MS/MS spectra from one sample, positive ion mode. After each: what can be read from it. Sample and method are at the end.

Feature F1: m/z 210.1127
210.112 24 C11H16NO3+ (precursor)
192.102 3
169.097 10
166.050 3
165.111 11
164.107 100 C10H14NO+ (loss of CH2O2)
164.071 4
152.071 5 C8H10NO2+ (loss of C3H6O)
151.087 7
146.096 4
146.060 3
127.087 9
120.081 3
110.060 14 C6H8NO+
109.076 4
86.097 3
84.081 3
82.065 3
What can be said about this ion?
C11H16NO3+; most likely C11H15NO3 as [M+H]+. No structure assigned. (p = 0.84). Eluted at 0.5 min.

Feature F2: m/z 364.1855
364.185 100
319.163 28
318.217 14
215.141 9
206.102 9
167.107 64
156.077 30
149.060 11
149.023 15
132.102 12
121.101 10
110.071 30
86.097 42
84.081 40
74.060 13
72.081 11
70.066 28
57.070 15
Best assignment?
Mass differences fit CH3NO to 319.163. Fragments with one fitting formula: 86.097 C5H12N+, 84.081 C5H10N+, 74.060 C3H8NO+, 72.081 C4H10N+, 70.066 C4H8N+, 57.070 C4H9+. Tentative formulas, best first: C18H26N3O5+ 0.21. Eluted at 0.8 min.

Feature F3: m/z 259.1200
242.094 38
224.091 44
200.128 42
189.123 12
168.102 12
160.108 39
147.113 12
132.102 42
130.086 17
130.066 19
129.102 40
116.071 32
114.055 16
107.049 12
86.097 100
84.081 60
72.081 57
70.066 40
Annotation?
Mass differences fit NH3 to 242.094. Fragments with one fitting formula: 130.066 C9H8N+, 116.071 C5H10NO2+, 114.055 C5H8NO2+, 86.097 C5H12N+, 84.081 C5H10N+, 72.081 C4H10N+, 70.066 C4H8N+. Tentative formulas, best first: C13H15N4O2+ 0.31. Eluted at 1.0 min.

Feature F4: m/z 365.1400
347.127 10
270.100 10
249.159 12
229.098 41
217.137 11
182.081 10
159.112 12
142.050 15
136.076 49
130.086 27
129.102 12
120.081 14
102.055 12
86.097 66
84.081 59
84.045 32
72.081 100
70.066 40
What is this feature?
Fragments with one fitting formula: 142.050 C6H8NO3+, 120.081 C8H10N+, 102.055 C4H8NO2+, 86.097 C5H12N+, 84.081 C5H10N+, 84.045 C4H6NO+, 72.081 C4H10N+, 70.066 C4H8N+. Eluted at 1.2 min.

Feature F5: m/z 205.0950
189.074 14
188.071 100 C11H10NO2+ (loss of NH3)
187.097 9
170.060 5 C11H8NO+ (loss of H2O + NH3)
169.086 6
159.092 8 C10H11N2+ (loss of CH2O2)
151.076 15 C9H11O2+ (loss of C2H2N2)
147.064 7
146.060 70 C9H8NO+ (loss of C2H5NO)
144.081 12 C10H10N+ (loss of CH3NO2)
141.091 9
132.081 4 C9H10N+ (loss of C2H3NO2)
124.084 4
123.080 42 C8H11O+ (loss of C3H2N2O)
118.065 7 C8H8N+ (loss of C3H5NO2)
95.086 10 C7H11+
81.070 8 C6H9+
79.055 3
What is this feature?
[M+H]+ of C11H12N2O2; best candidate, uncertain: Tryptophan, NC(Cc1c[nH]c2ccccc12)C(=O)O. (p = 0.51). Eluted at 1.5 min.
Candidates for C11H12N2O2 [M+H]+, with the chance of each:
  Tryptophan, NC(Cc1c[nH]c2ccccc12)C(=O)O 0.51
  2-(1H-indol-3-ylmethylamino)acetic acid, O=C(O)CNCc1c[nH]c2ccccc12 0.10
  something else 0.39

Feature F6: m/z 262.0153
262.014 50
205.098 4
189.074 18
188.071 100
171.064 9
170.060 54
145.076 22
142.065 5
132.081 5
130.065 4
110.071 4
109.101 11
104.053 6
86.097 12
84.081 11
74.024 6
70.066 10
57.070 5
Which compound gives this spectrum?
Fragments with one fitting formula: 74.024 C2H4NO2+, 57.070 C4H9+. Eluted at 1.5 min.

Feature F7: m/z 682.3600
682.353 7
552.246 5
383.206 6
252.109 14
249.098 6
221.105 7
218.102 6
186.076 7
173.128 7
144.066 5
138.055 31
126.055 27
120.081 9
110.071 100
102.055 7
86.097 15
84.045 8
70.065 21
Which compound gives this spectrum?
Fragments with one fitting formula: 144.066 C6H10NO3+, 120.081 C8H10N+, 102.055 C4H8NO2+, 86.097 C5H12N+, 84.045 C4H6NO+, 70.065 C4H8N+. Eluted at 1.6 min.

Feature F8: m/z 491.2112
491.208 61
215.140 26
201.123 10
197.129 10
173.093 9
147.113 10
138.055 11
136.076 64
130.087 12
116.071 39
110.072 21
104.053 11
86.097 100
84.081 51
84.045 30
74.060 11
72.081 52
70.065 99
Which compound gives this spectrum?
Fragments with one fitting formula: 116.071 C5H10NO2+, 86.097 C5H12N+, 84.081 C5H10N+, 84.045 C4H6NO+, 74.060 C3H8NO+, 72.081 C4H10N+, 70.065 C4H8N+. Eluted at 1.8 min.

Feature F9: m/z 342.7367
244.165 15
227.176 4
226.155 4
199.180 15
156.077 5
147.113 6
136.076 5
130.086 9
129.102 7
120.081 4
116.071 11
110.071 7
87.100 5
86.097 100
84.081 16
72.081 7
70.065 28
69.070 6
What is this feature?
Fragments with one fitting formula: 116.071 C5H10NO2+, 86.097 C5H12N+, 84.081 C5H10N+, 72.081 C4H10N+, 70.065 C4H8N+, 69.070 C5H9+. Eluted at 2.0 min.

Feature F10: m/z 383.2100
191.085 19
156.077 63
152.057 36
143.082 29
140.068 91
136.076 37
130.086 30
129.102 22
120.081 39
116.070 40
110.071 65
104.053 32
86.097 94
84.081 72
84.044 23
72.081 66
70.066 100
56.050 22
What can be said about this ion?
Fragments with one fitting formula: 120.081 C8H10N+, 116.070 C5H10NO2+, 86.097 C5H12N+, 84.081 C5H10N+, 84.044 C4H6NO+, 72.081 C4H10N+, 70.066 C4H8N+, 56.050 C3H6N+. Tentative formulas, best first: C18H31N4O3S+ 0.18. Eluted at 2.2 min.

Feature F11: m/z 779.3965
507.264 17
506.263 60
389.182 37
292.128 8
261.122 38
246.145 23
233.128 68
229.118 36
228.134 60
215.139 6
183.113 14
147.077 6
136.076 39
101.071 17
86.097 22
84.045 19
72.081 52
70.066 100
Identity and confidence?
Fragments with one fitting formula: 101.071 C4H9N2O+, 86.097 C5H12N+, 84.045 C4H6NO+, 72.081 C4H10N+, 70.066 C4H8N+. Eluted at 2.2 min.

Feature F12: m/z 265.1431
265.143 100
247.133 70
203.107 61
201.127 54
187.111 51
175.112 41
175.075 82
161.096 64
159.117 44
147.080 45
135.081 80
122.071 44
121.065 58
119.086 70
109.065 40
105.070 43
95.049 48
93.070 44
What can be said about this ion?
Mass differences fit H2O to 247.133, CH2O2 + H2O to 201.127, C6H10O4 to 119.086. Fragments with one fitting formula: 159.117 C12H15+, 119.086 C9H11+, 105.070 C8H9+, 93.070 C7H9+. Eluted at 2.6 min.

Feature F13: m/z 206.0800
189.112 14
179.023 4
174.055 14 C10H8NO2+ (loss of CH4O)
166.098 4
165.114 17
161.012 12
147.117 4
147.064 10
146.060 100 C9H8NO+ (loss of C2H4O2)
145.065 6 C10H9O+ (loss of CH3NO2)
143.002 4
125.096 6
110.071 7
107.049 11 C7H7O+ (loss of C4H5NO2)
97.101 5
89.060 4
83.061 3
56.965 4
What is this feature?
Tentative composition C11H12NO3+. The call may need more than this one scan. (p = 0.76). Eluted at 2.7 min.
Candidates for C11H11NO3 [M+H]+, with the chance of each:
  Methyl oxindole-3-acetate, COC(=O)CC1C(=O)Nc2ccccc21 0.29
  something else 0.71

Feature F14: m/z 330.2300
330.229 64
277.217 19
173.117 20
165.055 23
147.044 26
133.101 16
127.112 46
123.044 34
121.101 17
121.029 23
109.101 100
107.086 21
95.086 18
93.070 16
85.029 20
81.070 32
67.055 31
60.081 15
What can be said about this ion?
Fragments with one fitting formula: 109.101 C8H13+, 107.086 C8H11+, 95.086 C7H11+, 93.070 C7H9+, 85.029 C4H5O2+, 81.070 C6H9+, 67.055 C5H7+, 60.081 C3H10N+. Tentative formulas, best first: C16H33N3O2P+ 0.17. Eluted at 3.0 min.

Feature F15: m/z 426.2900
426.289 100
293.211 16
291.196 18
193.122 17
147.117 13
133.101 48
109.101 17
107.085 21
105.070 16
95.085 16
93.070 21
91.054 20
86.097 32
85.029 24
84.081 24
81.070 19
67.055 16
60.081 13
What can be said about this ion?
Fragments with one fitting formula: 147.117 C11H15+, 109.101 C8H13+, 107.085 C8H11+, 105.070 C8H9+, 95.085 C7H11+, 93.070 C7H9+, 91.054 C7H7+, 86.097 C5H12N+, 85.029 C4H5O2+, 84.081 C5H10N+, 81.070 C6H9+, 67.055 C5H7+, 60.081 C3H10N+. Eluted at 3.4 min.

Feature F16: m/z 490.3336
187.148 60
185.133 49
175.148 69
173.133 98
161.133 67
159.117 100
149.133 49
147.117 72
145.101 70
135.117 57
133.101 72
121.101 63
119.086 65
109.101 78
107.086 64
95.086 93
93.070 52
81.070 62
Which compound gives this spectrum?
Fragments with one fitting formula: 173.133 C13H17+, 161.133 C12H17+, 159.117 C12H15+, 149.133 C11H17+, 147.117 C11H15+, 145.101 C11H13+, 135.117 C10H15+, 119.086 C9H11+, 109.101 C8H13+, 107.086 C8H11+, 95.086 C7H11+, 93.070 C7H9+, 81.070 C6H9+. Tentative formulas, best first: C29H48NO3S+ 0.22; C32H44NO3+ 0.10. Eluted at 3.8 min.

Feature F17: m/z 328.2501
328.249 52 C18H34NO4+ (precursor)
293.211 24 C18H29O3+ (loss of H2O + NH3)
269.176 13 C15H25O4+ (loss of C3H9N)
207.138 15
135.117 21 C10H15+
121.101 17
109.101 15 C8H13+
107.086 16 C8H11+
95.086 22 C7H11+
93.070 16 C7H9+
85.065 16 C5H9O+
85.029 100 C4H5O2+
83.086 24 C6H11+
81.070 19 C6H9+
69.070 33 C5H9+
67.055 13 C5H7+
60.081 12 C3H10N+
57.070 17 C4H9+
Annotation?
Tentative composition C18H34NO4+. (p = 0.72). Eluted at 4.0 min.

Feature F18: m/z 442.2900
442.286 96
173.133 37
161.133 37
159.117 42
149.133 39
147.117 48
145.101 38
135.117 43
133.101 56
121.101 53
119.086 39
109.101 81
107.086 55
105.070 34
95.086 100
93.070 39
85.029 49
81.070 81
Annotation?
Fragments with one fitting formula: 173.133 C13H17+, 161.133 C12H17+, 159.117 C12H15+, 149.133 C11H17+, 147.117 C11H15+, 145.101 C11H13+, 135.117 C10H15+, 119.086 C9H11+, 109.101 C8H13+, 107.086 C8H11+, 105.070 C8H9+, 95.086 C7H11+, 93.070 C7H9+, 85.029 C4H5O2+, 81.070 C6H9+. Tentative formulas, best first: C22H40N3O6+ 0.13. Eluted at 4.4 min.

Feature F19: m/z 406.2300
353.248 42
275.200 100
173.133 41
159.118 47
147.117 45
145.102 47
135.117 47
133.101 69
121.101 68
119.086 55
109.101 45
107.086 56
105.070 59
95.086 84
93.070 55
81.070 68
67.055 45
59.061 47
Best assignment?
Fragments with one fitting formula: 173.133 C13H17+, 159.118 C12H15+, 147.117 C11H15+, 145.102 C11H13+, 135.117 C10H15+, 119.086 C9H11+, 109.101 C8H13+, 107.086 C8H11+, 105.070 C8H9+, 95.086 C7H11+, 93.070 C7H9+, 81.070 C6H9+, 67.055 C5H7+, 59.061 C2H7N2+. Eluted at 4.4 min.

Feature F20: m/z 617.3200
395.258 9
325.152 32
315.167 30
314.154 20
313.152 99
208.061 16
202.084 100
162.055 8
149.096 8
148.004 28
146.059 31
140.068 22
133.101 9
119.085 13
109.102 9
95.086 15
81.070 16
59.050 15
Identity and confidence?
Fragments with one fitting formula: 119.085 C9H11+, 109.102 C8H13+, 95.086 C7H11+, 81.070 C6H9+, 59.050 C3H7O+. Eluted at 4.5 min.

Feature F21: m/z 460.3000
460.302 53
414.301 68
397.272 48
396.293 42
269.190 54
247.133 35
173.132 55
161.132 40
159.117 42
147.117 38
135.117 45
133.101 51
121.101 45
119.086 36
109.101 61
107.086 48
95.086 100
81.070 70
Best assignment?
Fragments with one fitting formula: 173.132 C13H17+, 161.132 C12H17+, 159.117 C12H15+, 147.117 C11H15+, 135.117 C10H15+, 119.086 C9H11+, 109.101 C8H13+, 107.086 C8H11+, 95.086 C7H11+, 81.070 C6H9+. Eluted at 4.5 min.

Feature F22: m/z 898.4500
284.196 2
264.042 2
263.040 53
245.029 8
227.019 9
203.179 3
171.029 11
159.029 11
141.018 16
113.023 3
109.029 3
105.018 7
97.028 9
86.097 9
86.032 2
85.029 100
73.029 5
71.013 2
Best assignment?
Fragments with one fitting formula: 105.018 C3H5O4+, 86.097 C5H12N+, 85.029 C4H5O2+, 73.029 C3H5O2+. Eluted at 4.5 min.

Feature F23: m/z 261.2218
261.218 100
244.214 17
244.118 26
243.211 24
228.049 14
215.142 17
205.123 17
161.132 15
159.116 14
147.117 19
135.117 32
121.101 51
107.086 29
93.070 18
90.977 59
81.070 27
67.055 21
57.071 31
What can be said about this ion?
Mass differences fit H2O to 243.211. Fragments with one fitting formula: 161.132 C12H17+, 147.117 C11H15+, 135.117 C10H15+, 107.086 C8H11+, 93.070 C7H9+, 81.070 C6H9+, 67.055 C5H7+, 57.071 C4H9+. Eluted at 4.7 min.

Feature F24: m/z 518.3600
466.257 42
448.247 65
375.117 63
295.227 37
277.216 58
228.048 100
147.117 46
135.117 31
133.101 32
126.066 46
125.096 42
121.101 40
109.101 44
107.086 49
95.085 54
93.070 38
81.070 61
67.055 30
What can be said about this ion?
Fragments with one fitting formula: 147.117 C11H15+, 135.117 C10H15+, 109.101 C8H13+, 107.086 C8H11+, 95.085 C7H11+, 93.070 C7H9+, 81.070 C6H9+, 67.055 C5H7+. Eluted at 4.7 min.

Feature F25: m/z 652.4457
441.373 36 C30H49O2+
423.363 56 C30H47O+
229.195 19 C17H25+
217.196 21 C16H25+
203.179 45 C15H23+
201.164 20 C15H21+
177.164 20 C13H21+
175.149 25 C13H19+
163.148 23 C12H19+
161.132 22 C12H17+
149.133 25 C11H17+
141.018 100 C6H5O4+
135.117 20 C10H15+
121.101 30
109.101 38 C8H13+
107.086 24 C8H11+
95.086 39 C7H11+
81.070 26 C6H9+
Best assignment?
C36H62NO9+; most likely C36H58O9 as [M+NH4]+. No structure assigned. This scan alone may not settle the call. (p = 0.87). Eluted at 4.8 min.

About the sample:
Organism: Mus musculus
Instrument: Q Exactive
Preparation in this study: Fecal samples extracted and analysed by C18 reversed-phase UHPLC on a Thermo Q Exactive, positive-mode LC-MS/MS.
Treatment: sleep disruption
Strain: C57BL/6N
Material: feces
Method: C18 RP UHPLC, Q Exactive, positive mode
Medium: regular chow diet
Latitude and longitude as deposited: 42.06 N, 87.67 W
Time: day 4 of sleep disruption
Data set: ONR MouseStudy
